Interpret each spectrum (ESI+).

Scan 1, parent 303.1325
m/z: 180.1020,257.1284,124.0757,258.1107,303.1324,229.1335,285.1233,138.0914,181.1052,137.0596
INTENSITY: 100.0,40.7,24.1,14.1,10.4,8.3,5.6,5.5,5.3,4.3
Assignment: Tentative composition C16H19N2O4+. The call may need more than this one scan. Confidence 0.67. Retention time: 3.3 min.
Peaks:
- 124.0757 = C7H10NO+ (C9H9NO3 lost)
- 137.0596 = C8H9O2+ (C8H10N2O2 lost)
- 138.0914 = C8H12NO+ (C8H7NO3 lost)
- 180.1020 = C10H14NO2+ (C6H5NO2 lost)
- 229.1335 = C14H17N2O+ (C2H2O3 lost)
- 257.1284 = C15H17N2O2+ (CH2O2 lost)
- 285.1233 = C16H17N2O3+ (H2O lost)
- 303.1324 = C16H19N2O4+ (precursor)

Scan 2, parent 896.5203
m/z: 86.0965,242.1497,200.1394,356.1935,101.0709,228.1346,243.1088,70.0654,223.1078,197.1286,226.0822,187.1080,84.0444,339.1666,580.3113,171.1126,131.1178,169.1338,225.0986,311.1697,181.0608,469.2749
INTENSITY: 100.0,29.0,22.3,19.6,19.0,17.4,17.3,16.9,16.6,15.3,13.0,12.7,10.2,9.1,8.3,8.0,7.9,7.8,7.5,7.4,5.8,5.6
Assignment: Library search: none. No formula scored well. By mass alone: 171.1126 C8H15N2O2+, 169.1338 C9H17N2O+, 131.1178 C6H15N2O+, 101.0709 C4H9N2O+, 86.0965 C5H12N+, 84.0444 C4H6NO+, 70.0654 C4H8N+. Commonly read as 86.0965 (leucine or isoleucine immonium), 70.0654 (proline immonium), though other structures fit. Retention time: 3.3 min.

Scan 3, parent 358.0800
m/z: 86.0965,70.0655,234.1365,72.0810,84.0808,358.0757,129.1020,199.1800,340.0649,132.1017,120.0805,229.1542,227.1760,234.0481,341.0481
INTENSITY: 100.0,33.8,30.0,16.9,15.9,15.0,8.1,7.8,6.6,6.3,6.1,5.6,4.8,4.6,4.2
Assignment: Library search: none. No formula scored well. By mass alone: 132.1017 C6H14NO2+, 129.1020 C6H13N2O+, 120.0805 C8H10N+, 86.0965 C5H12N+, 84.0808 C5H10N+, 72.0810 C4H10N+, 70.0655 C4H8N+. Commonly read as 86.0965 (leucine or isoleucine immonium), 84.0808 (lysine or pipecolate immonium), 70.0655 (proline immonium), though other structures fit. Retention time: 3.4 min.

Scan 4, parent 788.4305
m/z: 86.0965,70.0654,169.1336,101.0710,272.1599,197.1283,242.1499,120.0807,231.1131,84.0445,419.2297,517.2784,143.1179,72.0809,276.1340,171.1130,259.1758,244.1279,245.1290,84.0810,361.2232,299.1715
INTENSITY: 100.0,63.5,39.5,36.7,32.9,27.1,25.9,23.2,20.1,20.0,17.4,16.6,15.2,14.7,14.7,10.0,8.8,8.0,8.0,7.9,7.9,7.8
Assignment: Ion C37H58N9O10+, likely [M+H]+ of C37H57N9O10; structure open. Class: Polypeptides. Confidence 0.80. Retention time: 3.4 min.
Peaks:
- 70.0654 = C4H8N+
- 72.0809 = C4H10N+
- 84.0445 = C4H6NO+
- 84.0810 = C5H10N+
- 86.0965 = C5H12N+
- 101.0710 = C4H9N2O+
- 120.0807 = C8H10N+
- 143.1179 = C7H15N2O+
- 169.1336 = C9H17N2O+
- 171.1130 = C8H15N2O2+
- 197.1283 = C10H17N2O2+
- 231.1131 = C13H15N2O2+
- 242.1499 = C11H20N3O3+
- 245.1290 = C14H17N2O2+
- 259.1758 = C11H23N4O3+
- 272.1599 = C12H22N3O4+
- 276.1340 = C14H18N3O3+
- 299.1715 = C13H23N4O4+

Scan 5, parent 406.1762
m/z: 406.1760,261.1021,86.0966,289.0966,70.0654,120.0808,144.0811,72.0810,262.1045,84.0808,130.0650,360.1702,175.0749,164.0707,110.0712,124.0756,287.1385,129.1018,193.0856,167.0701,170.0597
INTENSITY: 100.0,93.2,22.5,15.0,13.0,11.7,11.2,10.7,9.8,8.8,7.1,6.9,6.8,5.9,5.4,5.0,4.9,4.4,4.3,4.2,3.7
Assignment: Ion C23H24N3O4+, likely [M+H]+ of C23H23N3O4; structure open. Class: Carboxylic acids and derivatives. Confidence 0.80. Retention time: 3.4 min.
Peaks:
- 70.0654 = C4H8N+
- 72.0810 = C4H10N+
- 84.0808 = C5H10N+
- 86.0966 = C5H12N+
- 110.0712 = C5H8N3+
- 120.0808 = C8H10N+
- 124.0756 = C7H10NO+
- 129.1018 = C6H13N2O+
- 130.0650 = C9H8N+
- 144.0811 = C10H10N+
- 164.0707 = C9H10NO2+
- 167.0701 = C9H11O3+
- 170.0597 = C11H8NO+
- 175.0749 = C11H11O2+
- 193.0856 = C11H13O3+
- 261.1021 = C17H13N2O+ (C6H11NO3 lost)
- 287.1385 = C16H19N2O3+ (C7H5NO lost)
- 289.0966 = C18H13N2O2+ (C5H11NO2 lost)
- 360.1702 = C22H22N3O2+ (CH2O2 lost)
- 406.1760 = C23H24N3O4+ (precursor)

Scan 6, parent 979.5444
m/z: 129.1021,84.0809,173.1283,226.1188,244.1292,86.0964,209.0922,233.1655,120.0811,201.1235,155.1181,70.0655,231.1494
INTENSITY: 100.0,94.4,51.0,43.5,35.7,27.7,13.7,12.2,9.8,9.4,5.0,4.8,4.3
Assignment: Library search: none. No formula scored well. By mass alone: 173.1283 C8H17N2O2+, 129.1021 C6H13N2O+, 120.0811 C8H10N+, 86.0964 C5H12N+, 84.0809 C5H10N+. Commonly read as 86.0964 (leucine or isoleucine immonium), 84.0809 (lysine or pipecolate immonium), though other structures fit. Retention time: 3.5 min.

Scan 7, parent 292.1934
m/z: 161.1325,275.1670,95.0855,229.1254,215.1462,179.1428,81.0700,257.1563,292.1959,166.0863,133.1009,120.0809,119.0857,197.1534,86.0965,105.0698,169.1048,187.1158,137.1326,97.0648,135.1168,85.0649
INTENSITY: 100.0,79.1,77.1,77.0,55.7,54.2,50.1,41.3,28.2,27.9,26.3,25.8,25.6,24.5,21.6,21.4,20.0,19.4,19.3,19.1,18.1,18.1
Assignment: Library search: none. Tentative formulas, best first: C14H30NO3S+ (score 0.81, explains 92%). Top candidate: [M+H]+ of C14H29NO3S. Assuming C14H30NO3S+: fragment formulas: 275.1670 C14H27O3S+, 257.1563 C14H25O2S+, 229.1254 C12H21O2S+, 215.1462 C12H23OS+, 197.1534 C12H21O2+, 187.1158 C10H19OS+, 179.1428 C12H19O+, 161.1325 C12H17+, 137.1326 C10H17+, 135.1168 C10H15+, 133.1009 C10H13+, 120.0809 C8H10N+, 119.0857 C9H11+, 105.0698 C8H9+, 97.0648 C6H9O+, 95.0855 C7H11+, 86.0965 C5H12N+, 85.0649 C5H9O+, 81.0700 C6H9+. Mass differences fit NH3 to 275.1670, H2O + NH3 to 257.1563. Retention time: 3.5 min.

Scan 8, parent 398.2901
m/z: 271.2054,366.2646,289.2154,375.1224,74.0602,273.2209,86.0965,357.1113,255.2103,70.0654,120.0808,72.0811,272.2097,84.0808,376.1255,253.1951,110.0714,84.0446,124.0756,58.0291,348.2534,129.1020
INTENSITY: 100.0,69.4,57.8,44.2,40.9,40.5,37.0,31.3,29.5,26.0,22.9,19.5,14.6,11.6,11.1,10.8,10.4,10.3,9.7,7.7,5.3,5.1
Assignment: Tentative composition C22H40NO5+. Confidence 0.80. Retention time: 3.5 min.
Peaks:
- 253.1951 = C19H25+ (C3H15NO5 lost)
- 255.2103 = C19H27+ (C3H13NO5 lost)
- 271.2054 = C19H27O+ (C3H13NO4 lost)
- 273.2209 = C19H29O+ (C3H11NO4 lost)
- 289.2154 = C19H29O2+ (C3H11NO3 lost)
- 348.2534 = C21H34NO3+ (CH6O2 lost)
- 366.2646 = C21H36NO4+ (CH4O lost)

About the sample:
Source: Homo sapiens
Acquired on: Q Exactive
Preparation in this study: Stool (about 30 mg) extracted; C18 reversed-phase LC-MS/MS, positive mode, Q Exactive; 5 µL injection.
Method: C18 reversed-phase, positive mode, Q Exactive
Clinical group: inflammatory bowel disease
Material: feces
Project: SEED - Hyperbaric
Accession: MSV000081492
